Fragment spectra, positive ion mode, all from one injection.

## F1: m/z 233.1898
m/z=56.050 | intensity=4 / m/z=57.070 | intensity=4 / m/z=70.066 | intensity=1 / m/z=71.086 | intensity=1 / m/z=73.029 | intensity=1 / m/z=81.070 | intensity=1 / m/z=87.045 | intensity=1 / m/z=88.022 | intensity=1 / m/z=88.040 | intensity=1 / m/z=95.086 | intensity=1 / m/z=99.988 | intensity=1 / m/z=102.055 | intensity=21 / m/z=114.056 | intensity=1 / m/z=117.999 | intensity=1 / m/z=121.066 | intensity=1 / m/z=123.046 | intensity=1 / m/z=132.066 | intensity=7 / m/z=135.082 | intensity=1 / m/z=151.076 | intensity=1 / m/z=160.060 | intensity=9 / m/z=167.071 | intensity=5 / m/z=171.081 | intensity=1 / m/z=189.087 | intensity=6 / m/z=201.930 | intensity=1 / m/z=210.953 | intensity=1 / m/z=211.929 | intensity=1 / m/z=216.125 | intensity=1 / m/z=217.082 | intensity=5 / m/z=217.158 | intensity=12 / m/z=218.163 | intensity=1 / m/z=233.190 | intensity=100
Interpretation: Ion formula probably C16H25O+. This spectrum alone may not be enough to confirm it. Eluted at 3.4 min.

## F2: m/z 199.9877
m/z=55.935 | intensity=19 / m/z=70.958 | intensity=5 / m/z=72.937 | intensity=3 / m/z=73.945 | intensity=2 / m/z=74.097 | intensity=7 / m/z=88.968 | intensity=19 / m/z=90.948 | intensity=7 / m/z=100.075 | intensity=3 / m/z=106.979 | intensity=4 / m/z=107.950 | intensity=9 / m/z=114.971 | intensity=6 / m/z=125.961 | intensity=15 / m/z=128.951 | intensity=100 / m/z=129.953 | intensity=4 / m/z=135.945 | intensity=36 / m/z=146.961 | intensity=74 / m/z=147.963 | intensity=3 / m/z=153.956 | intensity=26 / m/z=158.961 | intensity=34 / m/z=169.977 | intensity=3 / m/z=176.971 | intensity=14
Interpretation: Likely inorganic or metal-containing ion. Estimated probability 0.80. Eluted at 3.6 min.

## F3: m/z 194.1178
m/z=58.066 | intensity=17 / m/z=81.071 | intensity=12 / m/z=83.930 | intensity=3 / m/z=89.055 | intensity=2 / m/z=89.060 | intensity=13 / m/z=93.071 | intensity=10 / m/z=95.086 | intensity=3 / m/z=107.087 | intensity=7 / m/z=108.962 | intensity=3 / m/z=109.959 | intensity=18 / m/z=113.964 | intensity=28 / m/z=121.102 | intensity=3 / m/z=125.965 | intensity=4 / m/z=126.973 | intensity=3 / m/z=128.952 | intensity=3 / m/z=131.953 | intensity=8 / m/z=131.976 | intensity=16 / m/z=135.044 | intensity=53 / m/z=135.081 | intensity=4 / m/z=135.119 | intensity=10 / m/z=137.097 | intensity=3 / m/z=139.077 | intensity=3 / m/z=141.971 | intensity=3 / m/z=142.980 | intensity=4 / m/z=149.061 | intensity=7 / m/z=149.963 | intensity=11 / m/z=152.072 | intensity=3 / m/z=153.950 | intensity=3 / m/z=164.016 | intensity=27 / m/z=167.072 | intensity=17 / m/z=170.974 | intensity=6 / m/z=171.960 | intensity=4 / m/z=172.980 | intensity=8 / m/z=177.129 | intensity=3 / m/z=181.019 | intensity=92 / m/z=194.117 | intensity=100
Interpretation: Ion formula probably C11H16NO2+. Some main peaks are unassigned, so the spectrum may be mixed. Eluted at 3.1 min.

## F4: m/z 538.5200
m/z=57.071 | intensity=2 / m/z=81.070 | intensity=2 / m/z=82.066 | intensity=12 | annotation=C5H8N+ / m/z=102.093 | intensity=4 / m/z=106.067 | intensity=3 / m/z=109.102 | intensity=2 / m/z=123.117 | intensity=2 / m/z=184.076 | intensity=3 / m/z=202.110 | intensity=4 / m/z=236.240 | intensity=4 / m/z=264.242 | intensity=4 / m/z=264.268 | intensity=100 | annotation=C18H34N+ / m/z=265.271 | intensity=19 / m/z=266.287 | intensity=3 / m/z=282.282 | intensity=9 / m/z=283.282 | intensity=3 / m/z=288.988 | intensity=2 / m/z=337.369 | intensity=2
Interpretation: Probably Cer 34:1;O2, C34H67NO3, as [M+H]+. Estimated probability 0.71. Eluted at 3.2 min.

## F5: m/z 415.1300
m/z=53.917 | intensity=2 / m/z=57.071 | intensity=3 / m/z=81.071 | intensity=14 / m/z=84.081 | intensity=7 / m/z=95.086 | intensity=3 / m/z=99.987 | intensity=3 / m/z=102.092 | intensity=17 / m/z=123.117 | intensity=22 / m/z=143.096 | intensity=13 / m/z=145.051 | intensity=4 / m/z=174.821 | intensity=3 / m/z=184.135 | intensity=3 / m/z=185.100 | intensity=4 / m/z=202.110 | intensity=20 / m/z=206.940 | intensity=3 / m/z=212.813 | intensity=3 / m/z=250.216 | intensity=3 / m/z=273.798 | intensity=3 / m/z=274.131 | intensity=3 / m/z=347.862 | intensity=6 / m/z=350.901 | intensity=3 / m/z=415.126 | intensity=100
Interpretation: Fragments with one fitting formula: 123.117 C9H15+, 102.092 C5H12NO+, 95.086 C7H11+, 84.081 C5H10N+, 81.071 C6H9+, 57.071 C4H9+. Often a marker: 84.081 (lysine or pipecolate immonium); isomers are possible. Eluted at 2.9 min.

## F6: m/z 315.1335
m/z=58.066 | intensity=6 | annotation=C3H8N+ / m/z=67.055 | intensity=5 | annotation=C5H7+ / m/z=81.071 | intensity=26 | annotation=C6H9+ / m/z=84.082 | intensity=8 | annotation=C5H10N+ / m/z=84.961 | intensity=4 / m/z=85.065 | intensity=5 | annotation=C5H9O+ / m/z=95.086 | intensity=18 | annotation=C7H11+ / m/z=102.092 | intensity=51 / m/z=120.082 | intensity=15 | annotation=C8H10N+ / m/z=123.118 | intensity=45 / m/z=124.121 | intensity=6 / m/z=143.096 | intensity=21 / m/z=145.051 | intensity=6 / m/z=171.876 | intensity=4 / m/z=194.815 | intensity=5 / m/z=202.107 | intensity=34 / m/z=214.112 | intensity=6 / m/z=227.118 | intensity=98 | annotation=C14H15N2O+ (loss of C3H4O3) / m/z=228.124 | intensity=19 / m/z=232.930 | intensity=8 / m/z=255.112 | intensity=32 | annotation=C15H15N2O2+ (loss of C2H4O2) / m/z=269.104 | intensity=7 / m/z=269.132 | intensity=17 / m/z=287.138 | intensity=68 | annotation=C16H19N2O3+ (loss of CO) / m/z=288.144 | intensity=10 / m/z=297.125 | intensity=5 / m/z=299.138 | intensity=42 / m/z=309.282 | intensity=5 / m/z=315.133 | intensity=100 | annotation=precursor
Interpretation: Ion C17H19N2O4+, likely [M+H]+ of C17H18N2O4; structure open. Estimated probability 0.79. Eluted at 2.9 min.

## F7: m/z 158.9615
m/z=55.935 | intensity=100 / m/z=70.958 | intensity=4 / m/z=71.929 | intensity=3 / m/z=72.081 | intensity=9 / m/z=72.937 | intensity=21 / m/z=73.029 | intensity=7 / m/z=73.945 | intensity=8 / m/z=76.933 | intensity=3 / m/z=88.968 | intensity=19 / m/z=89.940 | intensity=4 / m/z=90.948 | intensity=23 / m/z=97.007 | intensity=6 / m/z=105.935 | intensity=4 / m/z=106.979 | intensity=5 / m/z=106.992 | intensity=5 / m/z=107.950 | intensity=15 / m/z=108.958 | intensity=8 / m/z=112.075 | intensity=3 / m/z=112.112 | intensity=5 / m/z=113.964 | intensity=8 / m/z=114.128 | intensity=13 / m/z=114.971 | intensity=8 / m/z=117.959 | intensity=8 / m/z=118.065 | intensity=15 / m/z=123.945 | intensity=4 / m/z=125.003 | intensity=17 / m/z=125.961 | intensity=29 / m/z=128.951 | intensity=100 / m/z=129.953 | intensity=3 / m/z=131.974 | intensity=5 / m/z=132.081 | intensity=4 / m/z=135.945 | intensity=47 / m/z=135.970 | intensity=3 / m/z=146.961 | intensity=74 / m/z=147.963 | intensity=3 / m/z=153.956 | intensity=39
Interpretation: Likely inorganic or metal-containing ion. Estimated probability 0.80. Eluted at 3.2 min.

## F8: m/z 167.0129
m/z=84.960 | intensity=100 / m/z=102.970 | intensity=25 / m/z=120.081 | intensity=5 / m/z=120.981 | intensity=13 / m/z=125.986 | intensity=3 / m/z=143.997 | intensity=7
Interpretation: Likely inorganic or metal-containing ion. Estimated probability 0.80. Eluted at 3.6 min.

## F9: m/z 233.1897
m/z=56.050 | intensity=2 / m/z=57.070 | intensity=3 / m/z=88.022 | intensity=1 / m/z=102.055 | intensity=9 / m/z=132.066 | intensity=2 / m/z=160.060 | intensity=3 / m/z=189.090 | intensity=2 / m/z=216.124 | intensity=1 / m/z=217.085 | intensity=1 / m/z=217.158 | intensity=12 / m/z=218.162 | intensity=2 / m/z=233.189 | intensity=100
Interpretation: Ion formula probably C16H25O+. This spectrum alone may not be enough to confirm it. Eluted at 2.9 min.

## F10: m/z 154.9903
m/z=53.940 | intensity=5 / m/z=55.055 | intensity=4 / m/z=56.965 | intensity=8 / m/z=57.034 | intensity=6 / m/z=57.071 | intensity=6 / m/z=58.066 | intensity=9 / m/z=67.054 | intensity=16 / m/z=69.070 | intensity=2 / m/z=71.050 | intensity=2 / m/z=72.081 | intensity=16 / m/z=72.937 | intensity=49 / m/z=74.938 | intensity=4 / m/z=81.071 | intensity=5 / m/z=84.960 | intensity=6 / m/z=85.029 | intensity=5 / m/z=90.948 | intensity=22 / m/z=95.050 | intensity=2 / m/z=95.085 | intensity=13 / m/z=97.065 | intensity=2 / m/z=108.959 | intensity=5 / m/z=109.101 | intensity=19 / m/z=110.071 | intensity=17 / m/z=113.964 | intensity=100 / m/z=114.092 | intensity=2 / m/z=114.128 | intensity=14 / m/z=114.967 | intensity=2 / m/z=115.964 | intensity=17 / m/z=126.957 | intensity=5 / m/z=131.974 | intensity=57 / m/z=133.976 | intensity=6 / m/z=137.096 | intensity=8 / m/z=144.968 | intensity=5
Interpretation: Reads as iron adduct ion (FeC4H7N2O+). Estimated probability 0.96. Eluted at 3.2 min.

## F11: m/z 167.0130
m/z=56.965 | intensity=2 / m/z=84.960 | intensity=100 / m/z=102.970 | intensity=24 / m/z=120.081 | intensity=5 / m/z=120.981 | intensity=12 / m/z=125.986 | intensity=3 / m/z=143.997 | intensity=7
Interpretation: Likely inorganic or metal-containing ion. Estimated probability 0.80. Eluted at 3.1 min.

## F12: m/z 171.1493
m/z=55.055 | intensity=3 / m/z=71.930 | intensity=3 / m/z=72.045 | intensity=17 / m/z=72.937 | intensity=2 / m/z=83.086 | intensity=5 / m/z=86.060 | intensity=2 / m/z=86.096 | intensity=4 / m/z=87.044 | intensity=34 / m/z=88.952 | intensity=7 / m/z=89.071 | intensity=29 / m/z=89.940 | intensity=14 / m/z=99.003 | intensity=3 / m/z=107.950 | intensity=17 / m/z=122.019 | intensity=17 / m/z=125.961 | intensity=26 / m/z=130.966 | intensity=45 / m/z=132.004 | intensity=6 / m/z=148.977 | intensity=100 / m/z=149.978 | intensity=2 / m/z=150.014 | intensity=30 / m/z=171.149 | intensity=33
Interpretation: Ion formula probably C9H19N2O+. Some main peaks are unassigned, so the spectrum may be mixed. Eluted at 3.2 min.

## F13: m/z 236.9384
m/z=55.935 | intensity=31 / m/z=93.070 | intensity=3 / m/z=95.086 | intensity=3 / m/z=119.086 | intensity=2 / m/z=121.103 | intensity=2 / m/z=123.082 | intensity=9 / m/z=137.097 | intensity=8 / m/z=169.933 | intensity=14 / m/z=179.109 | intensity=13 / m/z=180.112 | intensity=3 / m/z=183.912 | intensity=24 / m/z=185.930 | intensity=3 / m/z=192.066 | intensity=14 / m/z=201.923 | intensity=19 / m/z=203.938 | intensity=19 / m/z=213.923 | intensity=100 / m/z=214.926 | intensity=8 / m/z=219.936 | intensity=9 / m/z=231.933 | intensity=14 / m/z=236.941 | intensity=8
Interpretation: Likely inorganic or metal-containing ion. Estimated probability 0.80. Eluted at 3.5 min.

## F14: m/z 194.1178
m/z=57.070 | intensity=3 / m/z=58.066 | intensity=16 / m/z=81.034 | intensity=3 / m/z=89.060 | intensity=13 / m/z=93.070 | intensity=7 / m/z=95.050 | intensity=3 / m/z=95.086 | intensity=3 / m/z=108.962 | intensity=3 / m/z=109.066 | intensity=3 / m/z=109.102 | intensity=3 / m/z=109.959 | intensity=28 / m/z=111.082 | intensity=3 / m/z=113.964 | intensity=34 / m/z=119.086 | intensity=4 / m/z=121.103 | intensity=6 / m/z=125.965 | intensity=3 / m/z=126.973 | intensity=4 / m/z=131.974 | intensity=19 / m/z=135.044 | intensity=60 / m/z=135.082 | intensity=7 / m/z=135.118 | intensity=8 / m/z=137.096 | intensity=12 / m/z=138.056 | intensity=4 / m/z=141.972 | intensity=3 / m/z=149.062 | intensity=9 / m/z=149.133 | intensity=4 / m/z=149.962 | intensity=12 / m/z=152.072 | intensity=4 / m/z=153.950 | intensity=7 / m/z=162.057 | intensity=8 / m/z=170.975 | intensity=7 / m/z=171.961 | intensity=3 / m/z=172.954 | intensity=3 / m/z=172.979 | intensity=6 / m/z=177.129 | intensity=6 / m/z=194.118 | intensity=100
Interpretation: The ion is C11H16NO2+. Eluted at 3.4 min.

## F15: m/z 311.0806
m/z=57.071 | intensity=5 | annotation=C4H9+ / m/z=58.066 | intensity=7 | annotation=C3H8N+ / m/z=60.081 | intensity=7 | annotation=C3H10N+ / m/z=67.055 | intensity=6 | annotation=C5H7+ / m/z=81.071 | intensity=23 | annotation=C6H9+ / m/z=84.082 | intensity=7 | annotation=C5H10N+ / m/z=84.960 | intensity=7 / m/z=85.028 | intensity=100 | annotation=C4H5O2+ / m/z=92.050 | intensity=4 | annotation=C6H6N+ / m/z=95.086 | intensity=8 | annotation=C7H11+ / m/z=107.086 | intensity=4 | annotation=C8H11+ / m/z=108.044 | intensity=27 | annotation=C6H6NO+ / m/z=109.102 | intensity=16 / m/z=115.076 | intensity=4 / m/z=121.063 | intensity=5 / m/z=123.043 | intensity=22 / m/z=123.117 | intensity=31 | annotation=C9H15+ / m/z=137.059 | intensity=8 / m/z=143.096 | intensity=16 / m/z=151.113 | intensity=4 / m/z=156.011 | intensity=40 | annotation=C6H6NO2S+ / m/z=156.077 | intensity=52 | annotation=C6H10N3O2+ / m/z=181.085 | intensity=7 | annotation=C10H13O3+ / m/z=184.135 | intensity=5 / m/z=202.107 | intensity=27 / m/z=218.026 | intensity=6 / m/z=245.106 | intensity=9 / m/z=247.086 | intensity=5 / m/z=247.938 | intensity=9 / m/z=251.127 | intensity=5 / m/z=253.145 | intensity=6 / m/z=265.948 | intensity=9 / m/z=270.955 | intensity=5 / m/z=311.079 | intensity=85 | annotation=precursor
Interpretation: Tentatively Sulfadimethoxine, COc1cc(NS(=O)(=O)c2ccc(N)cc2)nc(OC)n1 (C12H14N4O4S, [M+H]+). Likely class: Benzene and substituted derivatives. Estimated probability 0.67. Eluted at 3.3 min.
Structure candidates for C12H14N4O4S [M+H]+, most likely first: 0.67 Sulfadimethoxine, COc1cc(NS(=O)(=O)c2ccc(N)cc2)nc(OC)n1 | 0.16 sulphamoprine, COc1cc(OC)nc(NS(=O)(=O)c2ccc(N)cc2)n1 | 0.10 Sulfadoxine, COc1ncnc(NS(=O)(=O)c2ccc(N)cc2)c1OC | 0.07 not listed

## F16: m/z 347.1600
m/z=81.070 | intensity=7 | annotation=C6H9+ / m/z=85.028 | intensity=12 | annotation=C4H5O2+ / m/z=96.044 | intensity=8 | annotation=C5H6NO+ / m/z=115.039 | intensity=23 | annotation=C5H7O3+ / m/z=123.117 | intensity=8 | annotation=C9H15+ / m/z=136.076 | intensity=11 | annotation=C8H10NO+ / m/z=138.055 | intensity=8 | annotation=C7H8NO2+ / m/z=143.094 | intensity=8 / m/z=145.051 | intensity=5 / m/z=148.078 | intensity=5 / m/z=162.093 | intensity=5 / m/z=174.091 | intensity=22 | annotation=C11H12NO+ / m/z=188.073 | intensity=6 / m/z=190.086 | intensity=15 | annotation=C11H12NO2+ / m/z=202.110 | intensity=6 / m/z=212.091 | intensity=11 | annotation=C10H14NO4+ / m/z=215.118 | intensity=15 | annotation=C13H15N2O+ / m/z=216.102 | intensity=12 | annotation=C13H14NO2+ / m/z=226.111 | intensity=5 / m/z=227.121 | intensity=5 / m/z=231.113 | intensity=18 | annotation=C13H15N2O2+ / m/z=233.128 | intensity=9 | annotation=C13H17N2O2+ / m/z=241.097 | intensity=38 | annotation=C14H13N2O2+ / m/z=242.104 | intensity=8 / m/z=255.112 | intensity=36 | annotation=C15H15N2O2+ (loss of C3H8O3) / m/z=256.117 | intensity=7 / m/z=269.128 | intensity=9 | annotation=C16H17N2O2+ (loss of C2H6O3) / m/z=283.077 | intensity=5 / m/z=283.107 | intensity=100 | annotation=C16H15N2O3+ (loss of C2H8O2) / m/z=284.110 | intensity=18 / m/z=297.128 | intensity=5 / m/z=305.148 | intensity=7 | annotation=C16H21N2O4+ (loss of C2H2O) / m/z=315.133 | intensity=30 | annotation=C17H19N2O4+ (loss of CH4O) / m/z=316.142 | intensity=6 / m/z=329.148 | intensity=15 | annotation=C18H21N2O4+ (loss of H2O) / m/z=347.159 | intensity=10 | annotation=precursor
Interpretation: Ion C18H23N2O5+, likely [M+H]+ of C18H22N2O5; structure open. Estimated probability 0.88. Eluted at 3.5 min.

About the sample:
Organism or sample type: Homo sapiens
Instrument: Q Exactive
Study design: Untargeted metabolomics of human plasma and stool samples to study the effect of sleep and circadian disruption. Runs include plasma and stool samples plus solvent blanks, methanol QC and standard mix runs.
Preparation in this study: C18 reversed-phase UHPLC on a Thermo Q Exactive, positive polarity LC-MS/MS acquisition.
Material: blood plasma
Method: C18 RP-UHPLC, positive mode, Q Exactive
Title: ONR HumanStudy
Keywords: Sleep
